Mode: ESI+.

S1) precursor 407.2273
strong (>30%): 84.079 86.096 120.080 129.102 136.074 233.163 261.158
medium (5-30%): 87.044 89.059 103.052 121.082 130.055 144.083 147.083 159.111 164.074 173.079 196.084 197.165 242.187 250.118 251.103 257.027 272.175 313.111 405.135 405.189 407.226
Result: By mass alone: 120.080 C8H10N+, 89.059 C4H9O2+, 87.044 C4H7O2+, 86.096 C5H12N+. Possible markers: 120.080 (phenylalanine immonium), 86.096 (leucine or isoleucine immonium). Formula: undetermined. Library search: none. Elutes at 2.4 min.

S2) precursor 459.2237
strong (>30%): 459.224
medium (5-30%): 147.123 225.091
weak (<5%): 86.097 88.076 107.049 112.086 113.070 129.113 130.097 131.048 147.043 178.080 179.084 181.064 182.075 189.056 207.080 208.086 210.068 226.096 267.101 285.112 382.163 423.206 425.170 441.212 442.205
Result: C23H31N4O6+; most likely C23H30N4O6 as [M+H]+. No structure assigned. Confidence 0.84. Elutes at 2.5 min.
Peak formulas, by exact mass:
  459.224 C23H31N4O6+ (precursor)
  441.212 C23H29N4O5+ (H2O lost)
  382.163 C22H24NO5+ (CH7N3O lost)
  285.112 C17H17O4+
  267.101 C17H15O3+
  225.091 C15H13O2+
  207.080 C15H11O+
  181.064 C13H9O+
  179.084 C14H11+
  147.123 C5H15N4O+
  147.043 C9H7O2+
  131.048 C9H7O+
  130.097 C5H12N3O+
  129.113 C5H13N4+
  113.070 C5H9N2O+
  112.086 C5H10N3+
  107.049 C7H7O+
  88.076 C4H10NO+
  86.097 C5H12N+

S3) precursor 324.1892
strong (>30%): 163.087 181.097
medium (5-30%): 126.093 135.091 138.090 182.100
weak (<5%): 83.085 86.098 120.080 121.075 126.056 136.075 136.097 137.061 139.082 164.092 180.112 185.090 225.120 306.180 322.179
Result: Ion formula probably C16H26N3O4+. A better scan would help confirm this. Confidence 0.65. Elutes at 2.4 min.
Peak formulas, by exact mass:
  181.097 C9H13N2O2+
  163.087 C9H11N2O+
  138.090 C8H12NO+
  135.091 C8H11N2+
  120.080 C8H10N+

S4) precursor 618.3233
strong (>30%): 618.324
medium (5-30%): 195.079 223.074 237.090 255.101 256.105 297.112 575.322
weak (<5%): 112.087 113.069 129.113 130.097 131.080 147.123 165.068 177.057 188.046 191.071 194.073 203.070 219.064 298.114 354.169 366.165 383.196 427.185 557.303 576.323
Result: By mass alone: 147.123 C5H15N4O+, 131.080 C5H11N2O2+. Formula: undetermined. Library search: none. Elutes at 2.4 min.

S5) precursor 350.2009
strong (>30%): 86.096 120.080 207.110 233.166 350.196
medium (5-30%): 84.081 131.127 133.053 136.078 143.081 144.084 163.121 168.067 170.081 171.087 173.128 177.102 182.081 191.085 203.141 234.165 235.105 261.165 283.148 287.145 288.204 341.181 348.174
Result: By mass alone: 120.080 C8H10N+, 86.096 C5H12N+, 84.081 C5H10N+. Possible markers: 120.080 (phenylalanine immonium), 86.096 (leucine or isoleucine immonium). Formula: undetermined. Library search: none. Elutes at 2.3 min.

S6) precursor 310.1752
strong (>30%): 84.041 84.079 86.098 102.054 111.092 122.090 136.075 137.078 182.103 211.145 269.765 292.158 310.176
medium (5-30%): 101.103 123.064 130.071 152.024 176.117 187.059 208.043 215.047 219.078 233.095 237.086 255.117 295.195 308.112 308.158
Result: By mass alone: 111.092 C6H11N2+, 102.054 C4H8NO2+. Formula: undetermined. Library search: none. Elutes at 2.3 min.

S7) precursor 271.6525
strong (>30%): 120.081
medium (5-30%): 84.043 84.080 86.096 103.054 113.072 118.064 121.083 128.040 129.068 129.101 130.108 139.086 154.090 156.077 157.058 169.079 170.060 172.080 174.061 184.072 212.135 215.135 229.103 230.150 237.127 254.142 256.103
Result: Formula: undetermined. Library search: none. Elutes at 2.3 min.

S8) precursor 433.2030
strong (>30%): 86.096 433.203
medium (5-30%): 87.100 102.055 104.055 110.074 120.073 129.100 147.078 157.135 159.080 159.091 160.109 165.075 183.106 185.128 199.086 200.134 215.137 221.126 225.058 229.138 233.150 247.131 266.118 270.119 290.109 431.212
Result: By mass alone: 159.091 C10H11N2+, 102.055 C4H8NO2+, 86.096 C5H12N+. Possible markers: 86.096 (leucine or isoleucine immonium). Formula: undetermined. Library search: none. Elutes at 2.4 min.

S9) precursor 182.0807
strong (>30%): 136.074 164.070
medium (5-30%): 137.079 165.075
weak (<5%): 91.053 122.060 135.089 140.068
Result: C9H12NO3+; most likely C9H11NO3 as [M+H]+. No structure assigned. A better scan would help confirm this. Confidence 0.84. Elutes at 2.2 min.
Peak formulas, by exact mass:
  164.070 C9H10NO2+ (H2O lost)
  136.074 C8H10NO+ (CH2O2 lost)
  122.060 C7H8NO+ (C2H4O2 lost)

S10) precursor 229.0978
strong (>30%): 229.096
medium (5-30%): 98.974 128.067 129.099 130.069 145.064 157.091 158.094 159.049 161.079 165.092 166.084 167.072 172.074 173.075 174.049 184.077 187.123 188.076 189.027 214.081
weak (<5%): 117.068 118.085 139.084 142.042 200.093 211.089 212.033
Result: Mass differences fit CH3NO to 184.077. By mass alone: 118.085 C5H12NO2+. Formula: undetermined. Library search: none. Elutes at 1.8 min.

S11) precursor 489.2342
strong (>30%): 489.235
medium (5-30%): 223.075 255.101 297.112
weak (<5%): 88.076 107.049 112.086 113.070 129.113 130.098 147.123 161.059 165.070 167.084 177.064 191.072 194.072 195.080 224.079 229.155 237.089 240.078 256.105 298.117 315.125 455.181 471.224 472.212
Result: Mass differences fit H2O to 471.224. By mass alone: 147.123 C5H15N4O+, 113.070 C5H9N2O+, 88.076 C4H10NO+. Formula candidates: C24H33N4O7+ 0.12. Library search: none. Elutes at 2.5 min.

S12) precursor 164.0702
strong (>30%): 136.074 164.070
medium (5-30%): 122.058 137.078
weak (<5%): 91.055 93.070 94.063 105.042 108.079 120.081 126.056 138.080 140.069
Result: Composition C9H10NO2+; not identified further. A better scan would help confirm this. Confidence 0.93. Elutes at 2.2 min.
Peak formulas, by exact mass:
  164.070 C9H10NO2+ (precursor)
  136.074 C8H10NO+ (CO lost)

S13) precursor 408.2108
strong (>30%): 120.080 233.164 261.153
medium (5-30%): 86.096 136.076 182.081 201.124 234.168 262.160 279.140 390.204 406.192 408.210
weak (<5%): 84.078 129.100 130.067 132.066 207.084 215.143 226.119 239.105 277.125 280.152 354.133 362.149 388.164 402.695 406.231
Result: C20H30N3O6+; most likely C20H29N3O6 as [M+H]+. No structure assigned. Confidence 0.81. Elutes at 2.3 min.
Peak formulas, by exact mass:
  408.210 C20H30N3O6+ (precursor)
  390.204 C20H28N3O5+ (H2O lost)
  262.160 C19H20N+
  233.164 C14H21N2O+
  201.124 C9H17N2O3+
  182.081 C9H12NO3+
  136.076 C8H10NO+
  120.080 C8H10N+
  86.096 C5H12N+
Chance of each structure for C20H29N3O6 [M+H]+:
  0.15 Ile-Phe-Glu, CCC(C)C(N)C(=O)NC(Cc1ccccc1)C(=O)NC(CCC(=O)O)C(=O)O
  0.12 Phe-Ile-Glu, CCC(C)C(NC(=O)C(N)Cc1ccccc1)C(=O)NC(CCC(=O)O)C(=O)O
  0.06 Phe-Leu-Glu, CC(C)CC(NC(=O)C(N)Cc1ccccc1)C(=O)NC(CCC(=O)O)C(=O)O
  0.67 not listed

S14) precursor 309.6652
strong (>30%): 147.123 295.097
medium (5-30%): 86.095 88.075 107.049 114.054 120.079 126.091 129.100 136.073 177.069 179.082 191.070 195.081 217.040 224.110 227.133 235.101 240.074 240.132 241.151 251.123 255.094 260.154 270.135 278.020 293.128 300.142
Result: By mass alone: 88.075 C4H10NO+. Formula: undetermined. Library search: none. Elutes at 2.4 min.

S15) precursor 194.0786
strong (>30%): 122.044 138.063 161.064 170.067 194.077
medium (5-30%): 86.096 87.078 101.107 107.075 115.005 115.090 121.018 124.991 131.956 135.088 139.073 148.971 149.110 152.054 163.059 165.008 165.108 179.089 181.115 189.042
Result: Composition C8H13NNaO3+; not identified further. This ion alone may not settle the call. Much of the strong signal is not assigned to this ion. Elutes at 2.0 min.

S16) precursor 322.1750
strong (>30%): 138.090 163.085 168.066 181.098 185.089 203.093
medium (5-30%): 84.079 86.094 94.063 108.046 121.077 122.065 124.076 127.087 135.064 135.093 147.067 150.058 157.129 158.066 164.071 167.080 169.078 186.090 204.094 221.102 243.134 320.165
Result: C16H24N3O4+; most likely C16H23N3O4 as [M+H]+. No structure assigned. A better scan would help confirm this. Confidence 0.72. Elutes at 2.2 min.
Peak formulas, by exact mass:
  243.134 C11H19N2O4+ (C5H5N lost)
  203.093 C12H13NO2+•
  181.098 C9H13N2O2+
  168.066 C8H10NO3+
  164.071 C9H10NO2+
  147.067 C9H9NO+•
  135.064 C5H11O4+
  127.087 C6H11N2O+
  124.076 C7H10NO+

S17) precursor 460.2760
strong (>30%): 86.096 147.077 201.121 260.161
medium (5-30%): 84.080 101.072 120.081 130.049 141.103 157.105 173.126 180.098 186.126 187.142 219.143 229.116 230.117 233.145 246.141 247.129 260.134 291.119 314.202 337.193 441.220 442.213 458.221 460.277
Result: C20H38N5O7+; most likely C20H37N5O7 as [M+H]+. No structure assigned. A better scan would help confirm this. Confidence 0.91. Elutes at 2.4 min.
Peak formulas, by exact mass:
  460.277 C20H38N5O7+ (precursor)
  314.202 C10H28N5O6+
  291.119 C11H19N2O7+
  260.134 C9H18N5O4+
  247.129 C10H19N2O5+
  230.117 C14H16NO2+
  229.116 C8H15N5O3+•
  219.143 C8H19N4O3+
  186.126 C13H16N+
  180.098 C5H14N3O4+
  147.077 C5H11N2O3+
  141.103 C7H13N2O+
  130.049 C5H8NO3+
  120.081 C8H10N+
  101.072 C4H9N2O+
  86.096 C5H12N+
  84.080 C5H10N+

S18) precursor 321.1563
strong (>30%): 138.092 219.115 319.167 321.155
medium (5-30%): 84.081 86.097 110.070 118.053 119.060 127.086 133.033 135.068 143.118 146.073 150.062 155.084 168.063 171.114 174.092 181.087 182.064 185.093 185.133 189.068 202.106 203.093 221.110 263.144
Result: By mass alone: 138.092 C8H12NO+, 119.060 C7H7N2+, 86.097 C5H12N+, 84.081 C5H10N+. Possible markers: 84.081 (lysine or pipecolate immonium). Formula: undetermined. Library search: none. Elutes at 2.3 min.

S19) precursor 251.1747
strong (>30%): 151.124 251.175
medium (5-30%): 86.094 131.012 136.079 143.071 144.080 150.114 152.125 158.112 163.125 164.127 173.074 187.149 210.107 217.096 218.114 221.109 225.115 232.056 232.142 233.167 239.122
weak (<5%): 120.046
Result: Ion formula probably C14H23N2O2+. Elutes at 2.1 min.

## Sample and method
Species: Homo sapiens
MS platform: maXis
Extract: methanol-water (1:1)
Material: feces
Clinical group: healthy
Method: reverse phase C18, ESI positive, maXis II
Project: twin study
Tags: fecal, NAFLD, twins
